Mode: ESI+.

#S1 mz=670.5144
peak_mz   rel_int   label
81.0702   6         C6H9+
83.0859   6         C6H11+
85.1014   21        C6H13+
87.0441   12        C4H7O2+
89.0600   37        C4H9O2+
93.0701   6         C7H9+
95.0855   8         C7H11+
97.0651   8         C6H9O+
97.1013   8         C7H13+
101.0597  8         C5H9O2+
115.0756  12        C6H11O2+
117.0911  7         C6H13O2+
133.0861  7         C6H13O3+
227.2010  100       C14H27O2+
What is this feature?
Likely formula C34H68O11 ([M+NH4]+, ion C34H72NO11+). (p = 0.78). It comes off at 426 s.
Ranked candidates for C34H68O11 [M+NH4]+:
C=COCCOCCOCCOCCOCCOCCOCCOCCOCCOCCOCCCCCCCCCCCC (0.22)
CCCCCCCCCCCCOCCOCCOCCOCCOCCOCCOCCOCCOCC1COC(C)(C)O1 (in silico) (0.03)
not listed (0.75)

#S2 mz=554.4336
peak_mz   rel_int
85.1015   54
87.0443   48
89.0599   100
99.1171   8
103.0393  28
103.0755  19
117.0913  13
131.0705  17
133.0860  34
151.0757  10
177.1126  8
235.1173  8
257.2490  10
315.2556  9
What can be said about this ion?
Small ions: 151.0757 C9H11O2+, 133.0860 C6H13O3+, 131.0705 C6H11O3+, 117.0913 C6H13O2+, 103.0755 C5H11O2+, 103.0393 C4H7O3+, 99.1171 C7H15+, 89.0599 C4H9O2+, 87.0443 C4H7O2+, 85.1015 C6H13+. Possible markers: 133.0860 (polyethylene glycol unit), 89.0599 (polyethylene glycol unit). No formula scored well. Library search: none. It comes off at 425 s.

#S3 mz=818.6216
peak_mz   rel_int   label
83.0859   4         C6H11+
85.1015   41        C6H13+
87.0443   21        C4H7O2+
89.0599   100       C4H9O2+
97.1015   8         C7H13+
99.1170   5         C7H15+
111.1170  5         C8H15+
117.0912  25        C6H13O2+
133.0862  26        C6H13O3+
161.1174  4         C8H17O3+
177.1125  10        C8H17O4+
257.2480  10        C16H33O2+
301.2745  6         C18H37O3+
Which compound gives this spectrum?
Likely formula C41H84O14 ([M+NH4]+, ion C41H88NO14+). (p = 0.82). It comes off at 426 s.
Ranked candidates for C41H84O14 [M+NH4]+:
CCCCCCCCCCCCCCCOCCOCCOCCOCCOCCOCCOCCOCCOCCOCCOCCOCCOCCO (0.50)
not listed (0.50)

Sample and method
Source given for the study: Homo sapiens
Mass spectrometer: Q Exactive
Study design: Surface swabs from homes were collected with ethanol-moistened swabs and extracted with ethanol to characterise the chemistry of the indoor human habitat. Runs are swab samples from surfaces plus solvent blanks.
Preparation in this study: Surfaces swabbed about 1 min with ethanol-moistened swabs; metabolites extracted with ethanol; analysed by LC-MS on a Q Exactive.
Material: surface swab
Setting: house
Extract: ethanol
Project: Homechem LCMS data
Keywords: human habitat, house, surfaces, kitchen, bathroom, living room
